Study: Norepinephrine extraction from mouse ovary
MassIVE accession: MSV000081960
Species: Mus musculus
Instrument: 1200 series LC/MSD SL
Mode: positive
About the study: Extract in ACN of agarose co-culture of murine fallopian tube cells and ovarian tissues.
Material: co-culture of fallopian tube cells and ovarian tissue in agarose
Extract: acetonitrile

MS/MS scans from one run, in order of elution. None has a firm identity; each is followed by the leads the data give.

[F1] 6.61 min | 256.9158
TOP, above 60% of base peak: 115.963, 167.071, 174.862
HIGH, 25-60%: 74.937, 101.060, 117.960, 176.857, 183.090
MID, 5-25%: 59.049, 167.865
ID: Reads as inorganic or metal-containing ion. Confidence 0.80.

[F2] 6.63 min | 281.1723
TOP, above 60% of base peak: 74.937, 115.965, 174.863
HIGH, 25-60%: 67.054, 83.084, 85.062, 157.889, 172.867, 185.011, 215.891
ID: Low-mass fragments fit 67.054 C5H7+. No formula scored well. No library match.

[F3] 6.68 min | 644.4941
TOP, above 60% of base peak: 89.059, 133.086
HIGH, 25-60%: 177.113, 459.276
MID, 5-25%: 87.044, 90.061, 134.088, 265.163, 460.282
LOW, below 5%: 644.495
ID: Assigned ions: 177.113 C8H17O4+, 133.086 C6H13O3+, 89.059 C4H9O2+. C32H70NO11+; most likely C32H66O11 as [M+NH4]+. No structure assigned. Likely class: Organooxygen compounds. Confidence 0.89.
Possible structures for C32H66O11 [M+NH4]+ (probability): CCCCCCCCCCCCOCCOCCOCCOCCOCCOCCOCCOCCOCCOCCO, p=0.37; CC(C)CC(C)CC(CC(C)C)OCCOCCOCCOCCOCCOCCOCCOCCOCCOCCO, p=0.06; CCCCCCCCCCC(C)OCCOCCOCCOCCOCCOCCOCCOCCOCCOCCO (in silico), p=0.04; none of these, p=0.53

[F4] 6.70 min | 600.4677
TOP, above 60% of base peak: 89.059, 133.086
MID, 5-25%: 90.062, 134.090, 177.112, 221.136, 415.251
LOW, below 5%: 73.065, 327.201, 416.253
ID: Fragments: 177.112 C8H17O4+, 133.086 C6H13O3+, 89.059 C4H9O2+. Likely Polidocanol, CCCCCCCCCCCCOCCOCCOCCOCCOCCOCCOCCOCCOCCO or a close isomer (C30H62O10, [M+NH4]+). Likely class: Organooxygen compounds. Confidence 0.72.
Possible structures for C30H62O10 [M+NH4]+ (probability): Polidocanol, CCCCCCCCCCCCOCCOCCOCCOCCOCCOCCOCCOCCOCCO, p=0.72; none of these, p=0.28

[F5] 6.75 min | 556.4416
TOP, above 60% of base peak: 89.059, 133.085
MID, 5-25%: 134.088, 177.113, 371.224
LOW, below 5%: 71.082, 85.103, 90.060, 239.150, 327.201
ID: Peaks explained: 327.201 C14H31O8+, 177.113 C8H17O4+, 133.085 C6H13O3+, 89.059 C4H9O2+. Likely Octaethylene glycol monododecyl ether, CCCCCCCCCCCCOCCOCCOCCOCCOCCOCCOCCOCCO or a close isomer (C28H58O9, [M+NH4]+). Likely class: Organooxygen compounds. Confidence 0.73.
Possible structures for C28H58O9 [M+NH4]+ (probability): Octaethylene glycol monododecyl ether, CCCCCCCCCCCCOCCOCCOCCOCCOCCOCCOCCOCCO, p=0.73; none of these, p=0.27

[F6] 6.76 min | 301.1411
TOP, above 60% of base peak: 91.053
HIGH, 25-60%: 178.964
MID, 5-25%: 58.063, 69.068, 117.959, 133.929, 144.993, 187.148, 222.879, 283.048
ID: Tentative composition C16H22NaO4+. Much of the strong signal is not assigned to this ion.

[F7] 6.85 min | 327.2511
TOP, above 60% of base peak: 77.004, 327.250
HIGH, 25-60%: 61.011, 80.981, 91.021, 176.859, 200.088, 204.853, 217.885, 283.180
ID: No formula scored well. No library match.

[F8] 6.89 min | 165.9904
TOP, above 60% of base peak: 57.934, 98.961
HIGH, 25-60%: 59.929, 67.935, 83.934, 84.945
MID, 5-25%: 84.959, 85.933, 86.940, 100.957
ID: Reads as inorganic or metal-containing ion. Confidence 0.80.

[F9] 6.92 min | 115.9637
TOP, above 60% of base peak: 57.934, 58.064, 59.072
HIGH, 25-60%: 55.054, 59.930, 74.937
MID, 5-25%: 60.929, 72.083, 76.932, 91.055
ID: No formula scored well. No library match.

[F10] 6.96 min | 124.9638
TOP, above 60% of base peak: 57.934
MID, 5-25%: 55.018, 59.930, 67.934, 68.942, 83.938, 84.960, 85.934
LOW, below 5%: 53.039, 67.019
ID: Reads as inorganic or metal-containing ion. Confidence 0.80.

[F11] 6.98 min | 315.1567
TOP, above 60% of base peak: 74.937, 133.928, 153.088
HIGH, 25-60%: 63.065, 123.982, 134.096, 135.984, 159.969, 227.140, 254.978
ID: Low-mass fragments fit 134.096 C9H12N+. No formula scored well. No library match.

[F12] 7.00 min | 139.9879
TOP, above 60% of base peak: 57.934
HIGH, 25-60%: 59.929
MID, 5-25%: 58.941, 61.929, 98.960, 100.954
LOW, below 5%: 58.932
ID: Reads as inorganic or metal-containing ion. Confidence 0.80.

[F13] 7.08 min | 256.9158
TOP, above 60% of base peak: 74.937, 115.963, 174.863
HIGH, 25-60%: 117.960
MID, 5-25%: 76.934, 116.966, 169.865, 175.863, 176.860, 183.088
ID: Reads as inorganic or metal-containing ion. Confidence 0.80.

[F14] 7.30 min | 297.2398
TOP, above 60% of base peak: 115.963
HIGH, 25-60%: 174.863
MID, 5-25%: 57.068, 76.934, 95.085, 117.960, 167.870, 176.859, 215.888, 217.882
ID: Low-mass fragments fit 95.085 C7H11+. No formula scored well. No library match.

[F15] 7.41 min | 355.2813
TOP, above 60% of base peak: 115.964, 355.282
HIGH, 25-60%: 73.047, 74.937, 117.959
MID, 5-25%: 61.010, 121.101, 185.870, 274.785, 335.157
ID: Low-mass fragments fit 121.101 C9H13+. No formula scored well. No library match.

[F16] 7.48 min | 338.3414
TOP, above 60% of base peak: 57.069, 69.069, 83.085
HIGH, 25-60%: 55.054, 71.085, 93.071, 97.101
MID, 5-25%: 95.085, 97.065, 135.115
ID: Main product ions: 97.101 C7H13+, 83.085 C6H11+, 69.069 C5H9+, 57.069 C4H9+. Tentatively the lipid FA 22:1 amide (C22H43NO, [M+H]+). Confidence 0.55.

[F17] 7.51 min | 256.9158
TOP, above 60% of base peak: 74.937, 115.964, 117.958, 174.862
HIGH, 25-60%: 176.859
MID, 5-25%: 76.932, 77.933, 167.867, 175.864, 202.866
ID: Reads as inorganic or metal-containing ion. Confidence 0.80.

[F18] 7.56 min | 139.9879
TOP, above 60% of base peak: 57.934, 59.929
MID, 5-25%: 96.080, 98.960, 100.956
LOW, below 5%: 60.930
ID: Reads as inorganic or metal-containing ion. Confidence 0.80.

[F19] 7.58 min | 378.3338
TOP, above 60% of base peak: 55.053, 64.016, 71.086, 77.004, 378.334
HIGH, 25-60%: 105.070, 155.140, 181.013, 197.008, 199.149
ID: Low-mass fragments fit 105.070 C8H9+, 71.086 C5H11+, 55.053 C4H7+. No formula scored well. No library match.

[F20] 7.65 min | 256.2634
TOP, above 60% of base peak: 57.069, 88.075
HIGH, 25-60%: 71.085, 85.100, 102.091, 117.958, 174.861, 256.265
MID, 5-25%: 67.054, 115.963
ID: Assigned ions: 102.091 C5H12NO+, 88.075 C4H10NO+, 71.085 C5H11+, 57.069 C4H9+. Likely Palmitamide, CCCCCCCCCCCCCCCC(N)=O or a close isomer (C16H33NO, [M+H]+). Likely class: Fatty Acyls. Confidence 0.82.
Possible structures for C16H33NO [M+H]+ (probability): Palmitamide, CCCCCCCCCCCCCCCC(N)=O, p=0.82; none of these, p=0.18

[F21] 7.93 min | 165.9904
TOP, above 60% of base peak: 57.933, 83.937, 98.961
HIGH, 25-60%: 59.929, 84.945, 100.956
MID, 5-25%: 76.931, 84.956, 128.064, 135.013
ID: Reads as inorganic or metal-containing ion. Confidence 0.80.

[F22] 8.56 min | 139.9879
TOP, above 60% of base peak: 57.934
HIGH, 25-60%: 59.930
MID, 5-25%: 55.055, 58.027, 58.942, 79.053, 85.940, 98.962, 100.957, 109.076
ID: Reads as inorganic or metal-containing ion. A better scan would help confirm this. Confidence 0.78.

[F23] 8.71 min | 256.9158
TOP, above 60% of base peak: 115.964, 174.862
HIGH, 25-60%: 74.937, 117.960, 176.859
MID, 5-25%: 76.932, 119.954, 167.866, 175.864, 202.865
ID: Reads as inorganic or metal-containing ion. Confidence 0.80.

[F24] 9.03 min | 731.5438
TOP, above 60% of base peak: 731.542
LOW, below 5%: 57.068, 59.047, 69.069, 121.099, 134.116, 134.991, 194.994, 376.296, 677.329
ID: Low-mass fragments fit 134.116 C6H16NO2+, 69.069 C5H9+. No formula scored well. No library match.

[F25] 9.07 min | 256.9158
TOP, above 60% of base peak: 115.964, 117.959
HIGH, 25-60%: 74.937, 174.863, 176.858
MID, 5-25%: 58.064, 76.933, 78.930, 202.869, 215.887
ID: Reads as inorganic or metal-containing ion. Confidence 0.80.

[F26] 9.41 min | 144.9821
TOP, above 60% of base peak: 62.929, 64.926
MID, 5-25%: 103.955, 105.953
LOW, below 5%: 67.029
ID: Reads as inorganic or metal-containing ion. Confidence 0.80.

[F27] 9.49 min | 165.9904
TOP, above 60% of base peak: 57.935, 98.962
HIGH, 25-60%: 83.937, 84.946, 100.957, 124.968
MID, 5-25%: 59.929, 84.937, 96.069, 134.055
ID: Reads as inorganic or metal-containing ion. A better scan would help confirm this. Confidence 0.78.

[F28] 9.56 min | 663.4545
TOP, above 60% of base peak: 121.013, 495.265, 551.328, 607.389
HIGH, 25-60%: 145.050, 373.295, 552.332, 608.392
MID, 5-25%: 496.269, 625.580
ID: Losses from the precursor: C4H8 to 607.389. Peaks explained: 607.389 C38H56O4P+, 551.328 C34H48O4P+, 495.265 C30H40O4P+. Tentatively Tris(2,4-di-tert-butylphenyl)phosphate, CC(C)(C)c1ccc(OP(=O)(Oc2ccc(C(C)(C)C)cc2C(C)(C)C)Oc2ccc(C(C)(C)C)cc2C(C)(C)C)c(C(C)(C)C)c1 (C42H63O4P, [M+H]+). Confidence 0.55.
Possible structures for C42H63O4P [M+H]+ (probability): Tris(2,4-di-tert-butylphenyl)phosphate, CC(C)(C)c1ccc(OP(=O)(Oc2ccc(C(C)(C)C)cc2C(C)(C)C)Oc2ccc(C(C)(C)C)cc2C(C)(C)C)c(C(C)(C)C)c1, p=0.55; tris(3,5-ditert-butylphenyl) phosphate, CC(C)(C)c1cc(OP(=O)(Oc2cc(C(C)(C)C)cc(C(C)(C)C)c2)Oc2cc(C(C)(C)C)cc(C(C)(C)C)c2)cc(C(C)(C)C)c1, p=0.05; tris(3,4-ditert-butylphenyl) phosphate, CC(C)(C)c1ccc(OP(=O)(Oc2ccc(C(C)(C)C)c(C(C)(C)C)c2)Oc2ccc(C(C)(C)C)c(C(C)(C)C)c2)cc1C(C)(C)C, p=0.05; tris(2,6-ditert-butylphenyl) phosphate, CC(C)(C)c1cccc(C(C)(C)C)c1OP(=O)(Oc1c(C(C)(C)C)cccc1C(C)(C)C)Oc1c(C(C)(C)C)cccc1C(C)(C)C, p=0.04; tris(2,5-ditert-butylphenyl) phosphate, CC(C)(C)c1ccc(C(C)(C)C)c(OP(=O)(Oc2cc(C(C)(C)C)ccc2C(C)(C)C)Oc2cc(C(C)(C)C)ccc2C(C)(C)C)c1, p=0.04; none of these, p=0.27

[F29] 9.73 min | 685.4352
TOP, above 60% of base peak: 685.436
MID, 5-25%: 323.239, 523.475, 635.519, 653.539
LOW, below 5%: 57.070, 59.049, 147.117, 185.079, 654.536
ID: Low-mass fragments fit 147.117 C11H15+, 59.049 C3H7O+, 57.070 C4H9+. No formula scored well. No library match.

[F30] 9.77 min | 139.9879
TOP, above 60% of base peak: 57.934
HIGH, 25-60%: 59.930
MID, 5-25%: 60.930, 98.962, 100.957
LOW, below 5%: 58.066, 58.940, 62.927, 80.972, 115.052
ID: Reads as inorganic or metal-containing ion. Confidence 0.80.

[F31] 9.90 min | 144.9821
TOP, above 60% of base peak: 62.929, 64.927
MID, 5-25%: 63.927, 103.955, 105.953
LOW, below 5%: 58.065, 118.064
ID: Reads as inorganic or metal-containing ion. Confidence 0.80.

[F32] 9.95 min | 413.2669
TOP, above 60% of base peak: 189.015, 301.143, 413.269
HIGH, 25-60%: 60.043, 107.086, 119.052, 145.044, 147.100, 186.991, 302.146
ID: Low-mass fragments fit 107.086 C8H11+, 60.043 C2H6NO+. No formula scored well. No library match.
